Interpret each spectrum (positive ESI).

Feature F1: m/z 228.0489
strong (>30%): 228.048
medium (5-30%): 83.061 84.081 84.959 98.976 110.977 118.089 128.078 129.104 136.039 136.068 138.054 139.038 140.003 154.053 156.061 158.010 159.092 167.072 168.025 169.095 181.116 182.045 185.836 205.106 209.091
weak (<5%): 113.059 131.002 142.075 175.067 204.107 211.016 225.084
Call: Tentative composition C9H10NO6+. Retention time: 100 s.

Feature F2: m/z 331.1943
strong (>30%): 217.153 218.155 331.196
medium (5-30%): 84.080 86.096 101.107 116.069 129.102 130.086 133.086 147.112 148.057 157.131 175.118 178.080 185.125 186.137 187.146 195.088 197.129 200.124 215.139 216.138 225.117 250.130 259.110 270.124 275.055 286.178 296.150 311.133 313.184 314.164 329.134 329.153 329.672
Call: C14H27N4O5+; most likely C14H26N4O5 as [M+H]+. No structure assigned. A better scan would help confirm this. Retention time: 101 s.
Assigned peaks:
- 84.080 = C5H10N+
- 86.096 = C5H12N+
- 101.107 = C5H13N2+
- 116.069 = C5H10NO2+
- 129.102 = C6H13N2O+
- 130.086 = C6H12NO2+
- 133.086 = C6H13O3+
- 147.112 = C6H15N2O2+
- 157.131 = C8H17N2O+
- 175.118 = C6H15N4O2+
- 178.080 = C5H12N3O4+
- 215.139 = C10H19N2O3+
- 217.153 = C10H21N2O3+
- 225.117 = C6H17N4O5+
- 313.184 = C14H25N4O4+ (H2O lost)
- 331.196 = C14H27N4O5+ (precursor)

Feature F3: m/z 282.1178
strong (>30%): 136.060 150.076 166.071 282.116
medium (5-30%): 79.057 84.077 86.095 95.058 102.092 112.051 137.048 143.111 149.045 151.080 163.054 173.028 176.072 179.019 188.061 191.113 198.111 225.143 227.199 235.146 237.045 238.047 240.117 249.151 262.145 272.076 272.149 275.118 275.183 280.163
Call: Tentative composition C11H16N5O4+. Retention time: 101 s.
Assigned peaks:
- 86.095 = C5H12N+
- 95.058 = C5H7N2+
- 136.060 = C5H6N5+
- 149.045 = C6H5N4O+
- 150.076 = C6H8N5+
- 166.071 = C6H8N5O+
- 173.028 = C4H5N4O4+
- 282.116 = C11H16N5O4+ (precursor)

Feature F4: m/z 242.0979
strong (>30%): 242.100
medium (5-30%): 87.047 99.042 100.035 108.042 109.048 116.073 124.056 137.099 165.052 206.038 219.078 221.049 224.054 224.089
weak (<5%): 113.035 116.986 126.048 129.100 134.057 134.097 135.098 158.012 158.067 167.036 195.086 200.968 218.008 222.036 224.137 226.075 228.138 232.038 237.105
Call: Tentative composition C9H17NNaO5+. This ion alone may not settle the call. Retention time: 102 s.

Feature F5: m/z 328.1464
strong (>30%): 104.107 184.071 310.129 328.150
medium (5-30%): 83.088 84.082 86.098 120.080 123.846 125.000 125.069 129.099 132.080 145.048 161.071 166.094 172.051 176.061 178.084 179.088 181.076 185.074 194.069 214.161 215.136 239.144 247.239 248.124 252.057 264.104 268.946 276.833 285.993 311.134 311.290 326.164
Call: Mass differences fit C6H10O5 to 166.094. Low-mass fragments fit 132.080 C9H10N+, 120.080 C8H10N+, 104.107 C5H14NO+. Retention time: 102 s.

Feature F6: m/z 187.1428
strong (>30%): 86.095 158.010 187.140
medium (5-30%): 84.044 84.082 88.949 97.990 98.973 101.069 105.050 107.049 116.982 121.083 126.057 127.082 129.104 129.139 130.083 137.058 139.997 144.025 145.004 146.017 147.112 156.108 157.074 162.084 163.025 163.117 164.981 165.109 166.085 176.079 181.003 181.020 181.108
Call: Low-mass fragments fit 101.069 C4H9N2O+, 86.095 C5H12N+, 84.044 C4H6NO+. Retention time: 102 s.

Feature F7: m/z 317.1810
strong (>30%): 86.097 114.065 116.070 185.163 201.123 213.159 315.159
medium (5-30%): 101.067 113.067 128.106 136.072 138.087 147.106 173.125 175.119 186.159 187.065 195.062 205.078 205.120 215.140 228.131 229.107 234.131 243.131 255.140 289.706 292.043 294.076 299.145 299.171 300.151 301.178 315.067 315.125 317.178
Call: C13H25N4O5+; most likely C13H24N4O5 as [M+H]+. No structure assigned. A better scan would help confirm this. Retention time: 102 s.
Assigned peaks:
- 86.097 = C5H12N+
- 114.065 = C4H8N3O+
- 116.070 = C5H10NO2+
- 128.106 = C7H14NO+
- 138.087 = C3H12N3O3+
- 185.163 = C10H21N2O+
- 186.159 = C9H20N3O+
- 195.062 = C10H11O4+
- 201.123 = C9H17N2O3+
- 213.159 = C11H21N2O2+
- 228.131 = C10H18N3O3+ (C3H7NO2 lost)
- 234.131 = C10H20NO5+ (C3H5N3 lost)
- 243.131 = C11H19N2O4+ (C2H6N2O lost)
- 299.171 = C13H23N4O4+ (H2O lost)
- 300.151 = C13H22N3O5+ (NH3 lost)
- 317.178 = C13H25N4O5+ (precursor)

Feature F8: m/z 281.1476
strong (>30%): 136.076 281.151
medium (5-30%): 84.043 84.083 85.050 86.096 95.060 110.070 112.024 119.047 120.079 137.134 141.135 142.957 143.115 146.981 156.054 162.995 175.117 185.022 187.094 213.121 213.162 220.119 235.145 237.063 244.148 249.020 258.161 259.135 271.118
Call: Low-mass fragments fit 95.060 C5H7N2+, 86.096 C5H12N+. Retention time: 103 s.

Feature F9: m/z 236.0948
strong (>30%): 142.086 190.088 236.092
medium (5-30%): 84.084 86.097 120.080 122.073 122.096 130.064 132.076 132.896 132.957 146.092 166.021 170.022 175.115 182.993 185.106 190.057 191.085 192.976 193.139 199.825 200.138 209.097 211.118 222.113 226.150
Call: The ion is C9H18NO4S+. A better scan would help confirm this. Retention time: 103 s.

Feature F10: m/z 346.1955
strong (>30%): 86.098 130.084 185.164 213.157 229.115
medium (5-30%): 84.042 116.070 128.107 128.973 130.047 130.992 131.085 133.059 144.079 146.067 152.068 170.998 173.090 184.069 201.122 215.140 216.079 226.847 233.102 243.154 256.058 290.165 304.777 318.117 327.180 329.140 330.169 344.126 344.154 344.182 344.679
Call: Tentative formulas, best first: C15H28N3O6+, score 0.10. Low-mass fragments fit 131.085 C10H11+, 116.070 C5H10NO2+. Retention time: 105 s.

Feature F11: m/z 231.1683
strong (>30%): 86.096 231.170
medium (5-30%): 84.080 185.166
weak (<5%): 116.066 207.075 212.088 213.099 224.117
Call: C11H23N2O3+; most likely C11H22N2O3 as [M+H]+. No structure assigned. A better scan would help confirm this. Retention time: 106 s.
Assigned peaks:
- 84.080 = C5H10N+
- 86.096 = C5H12N+
- 231.170 = C11H23N2O3+ (precursor)

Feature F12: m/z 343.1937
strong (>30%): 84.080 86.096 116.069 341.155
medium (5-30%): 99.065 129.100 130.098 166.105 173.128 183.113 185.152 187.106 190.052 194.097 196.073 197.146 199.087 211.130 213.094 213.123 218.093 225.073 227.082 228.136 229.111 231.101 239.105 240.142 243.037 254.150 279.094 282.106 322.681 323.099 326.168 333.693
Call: Low-mass fragments fit 116.069 C5H10NO2+, 86.096 C5H12N+, 84.080 C5H10N+. Retention time: 108 s.

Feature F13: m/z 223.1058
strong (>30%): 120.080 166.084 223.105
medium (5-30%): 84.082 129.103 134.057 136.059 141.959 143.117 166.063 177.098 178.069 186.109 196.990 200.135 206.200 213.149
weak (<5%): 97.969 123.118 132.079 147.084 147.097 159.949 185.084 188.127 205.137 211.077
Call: Tentatively Glycyl-phenylalanine, NCC(=O)NC(Cc1ccccc1)C(=O)O or a related isomer (C11H14N2O3, [M+H]+). Retention time: 110 s.
Possible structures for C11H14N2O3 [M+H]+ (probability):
- Glycyl-phenylalanine, NCC(=O)NC(Cc1ccccc1)C(=O)O: 58%
- not listed: 42%
Assigned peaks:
- 84.082 = C5H10N+
- 120.080 = C8H10N+
- 132.079 = C9H10N+ (C2H5NO3 lost)
- 134.057 = C8H8NO+ (C3H7NO2 lost)
- 166.084 = C9H12NO2+ (C2H3NO lost)
- 223.105 = C11H15N2O3+ (precursor)

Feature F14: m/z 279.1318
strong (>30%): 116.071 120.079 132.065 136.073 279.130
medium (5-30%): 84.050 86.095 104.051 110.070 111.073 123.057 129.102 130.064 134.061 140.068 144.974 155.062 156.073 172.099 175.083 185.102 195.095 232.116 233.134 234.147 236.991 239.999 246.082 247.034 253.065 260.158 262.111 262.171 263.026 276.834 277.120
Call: Tentatively tyrosyl-proline, NC(Cc1ccc(O)cc1)C(=O)N1CCCC1C(=O)O or a related isomer (C14H18N2O4, [M+H]+). A better scan would help confirm this. Retention time: 110 s.
Possible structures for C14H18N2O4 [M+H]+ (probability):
- tyrosyl-proline, NC(Cc1ccc(O)cc1)C(=O)N1CCCC1C(=O)O: 35%
- not listed: 65%
Assigned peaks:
- 86.095 = C5H12N+
- 116.071 = C5H10NO2+
- 120.079 = C8H10N+
- 129.102 = C6H13N2O+
- 130.064 = C9H8N+
- 132.065 = C5H10NO3+
- 136.073 = C8H10NO+
- 140.068 = C7H10NO2+
- 279.130 = C14H19N2O4+ (precursor)

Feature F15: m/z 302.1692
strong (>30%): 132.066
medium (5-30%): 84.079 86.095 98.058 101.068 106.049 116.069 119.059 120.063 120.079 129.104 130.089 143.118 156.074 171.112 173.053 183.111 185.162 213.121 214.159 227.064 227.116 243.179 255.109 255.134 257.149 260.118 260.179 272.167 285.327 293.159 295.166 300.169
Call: Tentative formulas, best first: C13H24N3O5+, score 0.19. Low-mass fragments fit 173.053 C6H9N2O4+, 143.118 C7H15N2O+, 116.069 C5H10NO2+, 106.049 C3H8NO3+, 86.095 C5H12N+, 84.079 C5H10N+. Retention time: 110 s.

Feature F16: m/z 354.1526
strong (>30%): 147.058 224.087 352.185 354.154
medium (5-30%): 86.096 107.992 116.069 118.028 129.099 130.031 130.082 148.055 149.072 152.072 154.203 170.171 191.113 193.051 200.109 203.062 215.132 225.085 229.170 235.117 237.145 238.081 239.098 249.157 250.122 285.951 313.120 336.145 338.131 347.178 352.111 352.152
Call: Low-mass fragments fit 116.069 C5H10NO2+, 86.096 C5H12N+. Retention time: 111 s.

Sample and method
Species: Mus musculus
Acquired on: maXis
Study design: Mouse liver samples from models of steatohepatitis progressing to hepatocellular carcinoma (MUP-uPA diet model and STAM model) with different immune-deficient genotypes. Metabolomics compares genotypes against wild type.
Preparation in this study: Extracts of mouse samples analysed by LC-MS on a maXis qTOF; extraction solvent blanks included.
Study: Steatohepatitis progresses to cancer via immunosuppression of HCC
